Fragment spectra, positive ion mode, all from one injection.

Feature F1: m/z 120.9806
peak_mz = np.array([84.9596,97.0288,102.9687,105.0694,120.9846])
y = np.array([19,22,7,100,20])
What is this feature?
Reads as inorganic or metal-containing ion. A better scan would help confirm this. Retention time: 0.9 min.

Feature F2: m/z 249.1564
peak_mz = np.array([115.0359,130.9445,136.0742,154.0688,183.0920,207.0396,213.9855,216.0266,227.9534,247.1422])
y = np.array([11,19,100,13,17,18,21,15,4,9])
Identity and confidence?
Ion formula C12H22N2NaO2+; adduct and structure open. A better scan would help confirm this. Some main peaks are unassigned, so the spectrum may be mixed. Retention time: 1.4 min.

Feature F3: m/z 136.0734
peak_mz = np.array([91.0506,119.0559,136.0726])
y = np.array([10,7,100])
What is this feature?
Tentative composition C6H11NNaO+. A better scan would help confirm this. Retention time: 1.4 min.

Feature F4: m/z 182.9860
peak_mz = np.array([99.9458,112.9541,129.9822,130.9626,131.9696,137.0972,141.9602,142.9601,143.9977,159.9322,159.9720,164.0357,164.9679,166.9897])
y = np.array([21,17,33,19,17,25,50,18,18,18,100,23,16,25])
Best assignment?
Reads as inorganic or metal-containing ion. A better scan would help confirm this. Retention time: 1.0 min.

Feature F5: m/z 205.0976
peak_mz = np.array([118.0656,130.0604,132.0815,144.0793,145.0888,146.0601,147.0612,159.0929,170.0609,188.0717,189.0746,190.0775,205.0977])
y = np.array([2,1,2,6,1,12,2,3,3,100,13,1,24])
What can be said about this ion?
Likely Tryptophan, NC(Cc1c[nH]c2ccccc12)C(=O)O (C11H12N2O2, [M+H]+). Likely class: Indoles and derivatives. Retention time: 1.3 min.
Chance of each structure for C11H12N2O2 [M+H]+: Tryptophan, NC(Cc1c[nH]c2ccccc12)C(=O)O: 84%; other: 16%

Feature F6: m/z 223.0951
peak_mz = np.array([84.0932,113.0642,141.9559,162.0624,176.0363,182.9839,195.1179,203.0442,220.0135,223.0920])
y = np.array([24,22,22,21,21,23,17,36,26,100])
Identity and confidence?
Tentative composition C10H16NaO4+. A better scan would help confirm this. Some main peaks are unassigned, so the spectrum may be mixed. Retention time: 1.9 min.

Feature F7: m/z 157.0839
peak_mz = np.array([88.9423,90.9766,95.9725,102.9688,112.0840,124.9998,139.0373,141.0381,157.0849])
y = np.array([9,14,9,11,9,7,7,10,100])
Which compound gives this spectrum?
Tentative composition C6H14NaO3+. A better scan would help confirm this. Retention time: 0.8 min.

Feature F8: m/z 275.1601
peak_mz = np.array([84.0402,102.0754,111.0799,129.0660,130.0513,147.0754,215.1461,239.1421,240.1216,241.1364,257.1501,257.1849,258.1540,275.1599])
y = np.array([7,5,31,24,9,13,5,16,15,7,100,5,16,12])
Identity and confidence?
[M+H]+ of C12H22N2O5; best candidate, uncertain: N(2)-(3-hydroxy-3-methylhexanoyl)-glutamine, CCCC(C)(O)CC(=O)NC(CCC(N)=O)C(=O)O. Retention time: 1.9 min.
Chance of each structure for C12H22N2O5 [M+H]+: N(2)-(3-hydroxy-3-methylhexanoyl)-glutamine, CCCC(C)(O)CC(=O)NC(CCC(N)=O)C(=O)O: 57%; other: 43%

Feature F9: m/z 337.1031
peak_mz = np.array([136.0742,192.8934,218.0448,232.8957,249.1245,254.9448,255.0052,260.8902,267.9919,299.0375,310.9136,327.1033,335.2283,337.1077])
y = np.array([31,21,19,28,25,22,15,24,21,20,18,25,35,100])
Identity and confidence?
Tentative composition C18H18NaO5+. This ion alone may not settle the call. Some main peaks are unassigned, so the spectrum may be mixed. Retention time: 0.9 min.

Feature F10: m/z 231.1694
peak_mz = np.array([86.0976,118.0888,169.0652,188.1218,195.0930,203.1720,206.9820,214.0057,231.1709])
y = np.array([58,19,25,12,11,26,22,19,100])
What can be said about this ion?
Ion formula C11H23N2O3+; adduct and structure open. A better scan would help confirm this. Retention time: 1.1 min.

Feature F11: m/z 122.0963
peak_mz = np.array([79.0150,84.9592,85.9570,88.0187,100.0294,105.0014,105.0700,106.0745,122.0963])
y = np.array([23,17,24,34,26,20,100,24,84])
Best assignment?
Ion formula C8H12N+; adduct and structure open. Retention time: 0.9 min.

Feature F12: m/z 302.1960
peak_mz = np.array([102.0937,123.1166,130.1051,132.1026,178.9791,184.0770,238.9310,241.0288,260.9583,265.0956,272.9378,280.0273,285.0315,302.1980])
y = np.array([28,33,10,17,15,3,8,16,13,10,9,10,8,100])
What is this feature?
Ion formula C15H28NO5+; adduct and structure open. A better scan would help confirm this. Retention time: 1.2 min.

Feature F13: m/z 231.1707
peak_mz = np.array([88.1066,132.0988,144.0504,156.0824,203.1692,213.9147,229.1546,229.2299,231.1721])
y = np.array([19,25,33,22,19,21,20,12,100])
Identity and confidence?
Tentative composition C11H23N2O3+. A better scan would help confirm this. Retention time: 1.7 min.

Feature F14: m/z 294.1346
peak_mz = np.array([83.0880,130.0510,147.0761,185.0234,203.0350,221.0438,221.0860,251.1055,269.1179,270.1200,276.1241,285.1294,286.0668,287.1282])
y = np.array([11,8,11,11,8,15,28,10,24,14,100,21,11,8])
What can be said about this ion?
Tentative composition C15H20NO5+. A better scan would help confirm this. Retention time: 2.0 min.

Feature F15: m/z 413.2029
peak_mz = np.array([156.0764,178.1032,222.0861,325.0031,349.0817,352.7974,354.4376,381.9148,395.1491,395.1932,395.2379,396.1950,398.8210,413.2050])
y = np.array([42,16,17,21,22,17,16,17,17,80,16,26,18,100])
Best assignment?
Neutral losses: H2O to 395.1932. Retention time: 1.8 min.

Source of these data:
Sample origin: Homo sapiens
Instrument: maXis
Time: Week 7
Method: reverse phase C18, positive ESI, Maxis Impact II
Clinical group: healthy
Material: skin swab, armpit
Dataset: Lululemon clothes study
Tags: clothes, beauty
Accession: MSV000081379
